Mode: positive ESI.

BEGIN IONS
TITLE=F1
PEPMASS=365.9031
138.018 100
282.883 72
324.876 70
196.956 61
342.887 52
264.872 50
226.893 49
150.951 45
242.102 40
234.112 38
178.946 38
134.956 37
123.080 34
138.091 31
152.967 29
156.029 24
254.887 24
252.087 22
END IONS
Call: Likely inorganic or metal-containing ion. tR 262 s.

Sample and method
Mass spectrometer: LTQ Orbitrap
Preparation in this study: Pure compounds analysed on an LTQ Orbitrap in positive ionisation mode.
Run type: standard
Method: LTQ Orbitrap, positive mode
Material: pure plant-derived natural compound
Dataset: MSMS-Chooser-[PF021361-STds]
